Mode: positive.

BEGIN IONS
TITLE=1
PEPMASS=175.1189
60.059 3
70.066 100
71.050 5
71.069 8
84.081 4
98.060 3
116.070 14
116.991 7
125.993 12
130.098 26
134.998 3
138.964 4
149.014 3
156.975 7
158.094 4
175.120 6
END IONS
[M+H]+ of C6H14N4O2; best candidate, uncertain: Arginine, NC(N)=NCCCC(N)C(=O)O. Likely class: Carboxylic acids and derivatives. A better scan would help confirm this. Confidence 0.60. It comes off at 14 s.
Possible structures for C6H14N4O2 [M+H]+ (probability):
- 0.60 Arginine, NC(N)=NCCCC(N)C(=O)O
- 0.03 2-amino-5-(hydrazinylmethylideneamino)pentanoic acid, NNC=NCCCC(N)C(=O)O
- 0.37 something else
Peak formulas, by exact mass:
- 70.066 C4H8N+
- 84.081 C5H10N+ loss of CH5N3O2
- 116.070 C5H10NO2+ loss of CH5N3
- 130.098 C5H12N3O+ loss of CH3NO
- 175.120 C6H15N4O2+ precursor

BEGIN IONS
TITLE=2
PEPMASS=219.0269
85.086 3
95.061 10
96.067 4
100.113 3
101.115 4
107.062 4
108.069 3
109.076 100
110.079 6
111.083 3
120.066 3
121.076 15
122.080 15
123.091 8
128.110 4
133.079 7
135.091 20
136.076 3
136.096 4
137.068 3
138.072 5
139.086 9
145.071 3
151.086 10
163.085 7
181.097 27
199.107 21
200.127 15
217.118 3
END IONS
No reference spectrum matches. Formula: undetermined. It comes off at 16 s.

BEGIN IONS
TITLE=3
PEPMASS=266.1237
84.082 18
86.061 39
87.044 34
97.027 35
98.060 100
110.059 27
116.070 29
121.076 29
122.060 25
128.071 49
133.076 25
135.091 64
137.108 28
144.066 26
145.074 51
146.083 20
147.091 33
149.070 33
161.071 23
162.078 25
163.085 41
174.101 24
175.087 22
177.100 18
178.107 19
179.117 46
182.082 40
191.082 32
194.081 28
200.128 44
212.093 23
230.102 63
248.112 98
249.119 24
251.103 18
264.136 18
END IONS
Ion formula probably C10H20NO7+. It comes off at 17 s.

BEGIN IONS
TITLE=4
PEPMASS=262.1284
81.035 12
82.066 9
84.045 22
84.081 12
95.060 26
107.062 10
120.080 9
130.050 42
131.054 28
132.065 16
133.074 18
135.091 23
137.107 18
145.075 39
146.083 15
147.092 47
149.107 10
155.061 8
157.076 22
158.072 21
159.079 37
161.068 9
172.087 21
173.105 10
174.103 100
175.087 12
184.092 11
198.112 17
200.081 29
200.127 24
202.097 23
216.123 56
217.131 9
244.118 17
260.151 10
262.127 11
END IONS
Composition C11H20NO6+; not identified further. A better scan would help confirm this. Much of the strong signal is not assigned to this ion. It comes off at 19 s.

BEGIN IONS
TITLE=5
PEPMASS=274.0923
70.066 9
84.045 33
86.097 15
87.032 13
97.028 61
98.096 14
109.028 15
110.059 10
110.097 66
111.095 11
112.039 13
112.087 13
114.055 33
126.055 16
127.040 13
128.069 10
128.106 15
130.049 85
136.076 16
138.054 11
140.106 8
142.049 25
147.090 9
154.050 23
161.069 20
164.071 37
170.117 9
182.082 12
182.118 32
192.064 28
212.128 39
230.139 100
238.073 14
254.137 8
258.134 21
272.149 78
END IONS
Composition C11H16NO7+; not identified further. A better scan would help confirm this. Confidence 0.97. It comes off at 21 s.
Possible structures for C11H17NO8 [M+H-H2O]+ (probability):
- 0.07 O=C(O)C1CCC(=O)N1CC1(O)OCC(O)C(O)C1O
- 0.07 N-Fructosyl pyroglutamate, O=C(O)C1CCC(=O)N1CC1(O)OC(CO)C(O)C1O
- 0.86 something else
Peak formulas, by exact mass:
- 70.066 C4H8N+
- 84.045 C4H6NO+
- 86.097 C5H12N+
- 97.028 C5H5O2+
- 98.096 C6H12N+
- 109.028 C6H5O2+
- 110.059 C6H8NO+
- 110.097 C7H12N+
- 112.039 C5H6NO2+
- 114.055 C5H8NO2+
- 126.055 C6H8NO2+
- 127.040 C6H7O3+
- 128.069 C6H10NO2+
- 130.049 C5H8NO3+
- 136.076 C8H10NO+
- 140.106 C8H14NO+
- 142.049 C6H8NO3+
- 154.050 C7H8NO3+
- 164.071 C9H10NO2+
- 192.064 C10H10NO3+ loss of CH6O4

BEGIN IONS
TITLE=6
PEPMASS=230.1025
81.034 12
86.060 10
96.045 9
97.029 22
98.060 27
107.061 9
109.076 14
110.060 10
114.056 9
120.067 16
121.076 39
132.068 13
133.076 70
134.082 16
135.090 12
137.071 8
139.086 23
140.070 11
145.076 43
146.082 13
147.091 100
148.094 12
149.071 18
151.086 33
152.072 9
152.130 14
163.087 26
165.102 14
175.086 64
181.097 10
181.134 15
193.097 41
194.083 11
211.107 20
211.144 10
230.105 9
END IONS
Ion formula probably C10H16NO5+. This ion alone may not settle the call. Much of the strong signal is not assigned to this ion. It comes off at 22 s.

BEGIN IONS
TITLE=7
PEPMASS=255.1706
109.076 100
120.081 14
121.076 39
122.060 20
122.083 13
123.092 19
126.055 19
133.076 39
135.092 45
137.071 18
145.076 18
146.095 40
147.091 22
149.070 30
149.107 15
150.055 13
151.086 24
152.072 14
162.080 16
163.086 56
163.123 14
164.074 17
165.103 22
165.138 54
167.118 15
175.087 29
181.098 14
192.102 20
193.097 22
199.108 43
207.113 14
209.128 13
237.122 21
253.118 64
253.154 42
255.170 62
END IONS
Ion formula probably C13H23N2O3+. This spectrum alone may not be enough to confirm it. Confidence 0.54. It comes off at 23 s.
Peak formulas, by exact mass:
- 109.076 C6H9N2+
- 120.081 C8H10N+
- 121.076 C7H9N2+
- 122.060 C7H8NO+
- 122.083 C7H10N2+•
- 123.092 C7H11N2+
- 126.055 C6H8NO2+
- 133.076 C8H9N2+
- 135.092 C8H11N2+
- 137.071 C7H9N2O+
- 149.107 C9H13N2+
- 151.086 C8H11N2O+
- 163.123 C10H15N2+ loss of C3H8O3
- 165.103 C9H13N2O+ loss of C4H10O2
- 165.138 C10H17N2+ loss of C3H6O3
- 167.118 C9H15N2O+ loss of C4H8O2
- 175.087 C10H11N2O+ loss of C3H12O2
- 181.098 C9H13N2O2+ loss of C4H10O
- 192.102 C11H14NO2+ loss of C2H9NO
- 193.097 C10H13N2O2+ loss of C3H10O
- 199.108 C9H15N2O3+ loss of C4H8
- 207.113 C11H15N2O2+ loss of C2H8O
- 209.128 C11H17N2O2+ loss of C2H6O
- 255.170 C13H23N2O3+ precursor

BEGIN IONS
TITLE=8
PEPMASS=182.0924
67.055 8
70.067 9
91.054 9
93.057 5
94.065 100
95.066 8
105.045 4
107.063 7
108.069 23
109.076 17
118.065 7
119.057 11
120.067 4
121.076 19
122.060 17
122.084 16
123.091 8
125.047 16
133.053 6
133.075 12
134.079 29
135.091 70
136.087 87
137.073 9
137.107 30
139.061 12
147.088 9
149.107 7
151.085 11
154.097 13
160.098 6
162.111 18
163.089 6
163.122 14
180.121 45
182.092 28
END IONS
Likely formula C8H11N3O2 ([M+H]+, ion C8H12N3O2+). Confidence 0.81. It comes off at 27 s.
Peak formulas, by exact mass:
- 91.054 C7H7+ loss of CH5N3O2
- 94.065 C6H8N+ loss of C2H4N2O2
- 105.045 C6H5N2+ loss of C2H7NO2
- 109.076 C6H9N2+ loss of C2H3NO2
- 121.076 C7H9N2+ loss of CH3NO2
- 122.060 C7H8NO+ loss of CH4N2O
- 122.084 C7H10N2+•
- 125.047 C6H7NO2+•
- 136.087 C7H10N3+ loss of CH2O2
- 154.097 C7H12N3O+ loss of CO
- 182.092 C8H12N3O2+ precursor

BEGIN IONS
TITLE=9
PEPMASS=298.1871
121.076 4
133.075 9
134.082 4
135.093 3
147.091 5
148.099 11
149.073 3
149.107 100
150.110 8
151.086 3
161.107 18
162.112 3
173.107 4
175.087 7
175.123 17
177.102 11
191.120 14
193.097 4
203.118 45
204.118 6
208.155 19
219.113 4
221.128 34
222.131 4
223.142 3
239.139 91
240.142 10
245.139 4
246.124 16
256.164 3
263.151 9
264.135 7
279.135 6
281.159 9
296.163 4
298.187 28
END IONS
Ion formula probably C13H24N5O3+. Confidence 0.51. It comes off at 29 s.
Peak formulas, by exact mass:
- 133.075 C8H9N2+
- 147.091 C9H11N2+
- 148.099 C9H12N2+•
- 149.107 C9H13N2+
- 161.107 C10H13N2+
- 175.087 C10H11N2O+
- 175.123 C11H15N2+
- 177.102 C10H13N2O+
- 193.097 C10H13N2O2+
- 203.118 C12H15N2O+ loss of CH9N3O2
- 208.155 C10H18N5+ loss of C3H6O3
- 221.128 C12H17N2O2+ loss of CH7N3O
- 239.139 C12H19N2O3+ loss of CH5N3
- 245.139 C13H17N4O+ loss of 2 H2O + NH3
- 298.187 C13H24N5O3+ precursor

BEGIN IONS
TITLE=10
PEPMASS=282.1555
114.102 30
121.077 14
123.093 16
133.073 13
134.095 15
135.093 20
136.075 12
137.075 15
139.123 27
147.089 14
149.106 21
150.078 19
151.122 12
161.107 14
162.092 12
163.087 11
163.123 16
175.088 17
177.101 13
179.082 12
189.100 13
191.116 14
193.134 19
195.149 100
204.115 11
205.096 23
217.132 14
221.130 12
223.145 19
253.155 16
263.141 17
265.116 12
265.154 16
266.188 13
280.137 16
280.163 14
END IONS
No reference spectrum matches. Formula: undetermined. Fragments with one fitting formula: 163.123 C10H15N2+, 151.122 C9H15N2+, 149.106 C9H13N2+, 139.123 C8H15N2+, 114.102 C5H12N3+. It comes off at 29 s.

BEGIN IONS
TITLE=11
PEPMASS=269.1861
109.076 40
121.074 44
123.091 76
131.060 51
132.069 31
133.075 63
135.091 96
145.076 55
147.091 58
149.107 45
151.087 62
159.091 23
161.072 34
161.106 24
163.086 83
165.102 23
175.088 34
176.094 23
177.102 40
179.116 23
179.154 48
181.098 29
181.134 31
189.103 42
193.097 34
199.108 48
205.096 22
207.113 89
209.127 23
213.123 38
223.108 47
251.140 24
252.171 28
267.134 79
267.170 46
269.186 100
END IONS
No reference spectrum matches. Formula candidates: C14H25N2O3+ 0.23. Losses from the precursor: C4H8 to 213.123. Fragments with one fitting formula: 165.102 C9H13N2O+, 151.087 C8H11N2O+, 149.107 C9H13N2+, 135.091 C8H11N2+, 123.091 C7H11N2+, 109.076 C6H9N2+. It comes off at 32 s.

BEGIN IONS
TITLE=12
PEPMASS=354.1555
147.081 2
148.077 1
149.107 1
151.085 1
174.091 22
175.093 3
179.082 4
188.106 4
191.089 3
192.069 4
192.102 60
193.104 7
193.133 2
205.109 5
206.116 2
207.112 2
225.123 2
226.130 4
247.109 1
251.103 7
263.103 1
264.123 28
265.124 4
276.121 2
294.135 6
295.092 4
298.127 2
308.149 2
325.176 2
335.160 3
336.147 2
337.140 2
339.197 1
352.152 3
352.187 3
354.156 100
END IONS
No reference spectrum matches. Formula: undetermined. Losses from the precursor: C6H10O5 to 192.102, C6H12O6 to 174.091. It comes off at 35 s.

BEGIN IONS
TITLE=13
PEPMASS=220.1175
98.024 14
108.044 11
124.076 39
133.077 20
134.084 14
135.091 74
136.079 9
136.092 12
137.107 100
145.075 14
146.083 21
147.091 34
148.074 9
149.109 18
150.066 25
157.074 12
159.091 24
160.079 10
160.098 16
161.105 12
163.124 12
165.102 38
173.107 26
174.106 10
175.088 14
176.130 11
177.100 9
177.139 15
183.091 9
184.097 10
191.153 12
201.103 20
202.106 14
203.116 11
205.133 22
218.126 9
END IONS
Composition C9H18NO5+; not identified further. A better scan would help confirm this. Much of the strong signal is not assigned to this ion. It comes off at 37 s.

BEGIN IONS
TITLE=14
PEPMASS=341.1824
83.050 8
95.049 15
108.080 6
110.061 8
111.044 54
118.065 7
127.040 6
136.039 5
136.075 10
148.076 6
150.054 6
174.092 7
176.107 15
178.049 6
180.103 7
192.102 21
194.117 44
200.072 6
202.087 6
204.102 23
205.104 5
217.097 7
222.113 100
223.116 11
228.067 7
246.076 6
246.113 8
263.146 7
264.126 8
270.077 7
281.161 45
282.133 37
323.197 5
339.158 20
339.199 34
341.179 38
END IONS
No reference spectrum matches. Formula candidates: C15H25N4O5+ 0.21. Losses from the precursor: C2H4O2 to 281.161. Fragments with one fitting formula: 118.065 C8H8N+, 108.080 C7H10N+, 95.049 C6H7O+. It comes off at 38 s.

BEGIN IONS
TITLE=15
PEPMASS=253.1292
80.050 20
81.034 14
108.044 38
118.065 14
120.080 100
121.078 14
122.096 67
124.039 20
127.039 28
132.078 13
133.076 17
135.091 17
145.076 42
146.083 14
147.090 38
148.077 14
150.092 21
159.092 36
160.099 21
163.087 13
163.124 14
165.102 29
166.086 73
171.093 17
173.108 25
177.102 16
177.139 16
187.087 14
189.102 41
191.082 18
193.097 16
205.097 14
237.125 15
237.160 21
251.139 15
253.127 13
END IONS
Likely formula C11H16N4O3 ([M+H]+, ion C11H17N4O3+). A better scan would help confirm this. Confidence 0.76. It comes off at 39 s.
Peak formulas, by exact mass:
- 80.050 C5H6N+
- 81.034 C5H5O+
- 108.044 C6H6NO+
- 118.065 C8H8N+
- 120.080 C8H10N+
- 122.096 C8H12N+
- 124.039 C6H6NO2+
- 127.039 C6H7O3+
- 133.076 C8H9N2+
- 135.091 C8H11N2+
- 145.076 C9H9N2+
- 146.083 C9H10N2+•
- 150.092 C9H12NO+
- 159.092 C10H11N2+ loss of CH6N2O3
- 160.099 C10H12N2+•
- 163.087 C9H11N2O+ loss of C2H6N2O2
- 163.124 C10H15N2+ loss of CH2N2O3
- 165.102 C9H13N2O+ loss of C2H4N2O2
- 166.086 C9H12NO2+ loss of C2H5N3O
- 177.102 C10H13N2O+ loss of CH4N2O2
- 191.082 C10H11N2O2+ loss of CH6N2O
- 193.097 C10H13N2O2+ loss of CH4N2O
- 253.127 C11H17N4O3+ precursor

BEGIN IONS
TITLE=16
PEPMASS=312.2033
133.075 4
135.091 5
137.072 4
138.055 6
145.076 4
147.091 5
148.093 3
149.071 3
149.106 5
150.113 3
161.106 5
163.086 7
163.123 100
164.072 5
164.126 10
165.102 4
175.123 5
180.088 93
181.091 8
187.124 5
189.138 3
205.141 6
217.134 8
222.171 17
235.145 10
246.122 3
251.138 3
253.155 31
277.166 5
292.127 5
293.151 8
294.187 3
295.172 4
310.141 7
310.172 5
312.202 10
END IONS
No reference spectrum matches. Formula candidates: C14H26N5O3+ 0.24. Fragments with one fitting formula: 163.123 C10H15N2+. It comes off at 40 s.

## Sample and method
Sample origin: Solanum tuberosum
Instrument: maXis
Study design: Metabolite profiling of potato samples, probably covering several varieties or preparations with three replicates each. The runs include blanks and standard mixes.
Preparation in this study: C18 reversed-phase UHPLC on a Bruker maXis Impact, positive polarity, LC-MS and LC-MS/MS.
Sample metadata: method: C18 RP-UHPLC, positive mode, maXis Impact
Project: Food potato 2018
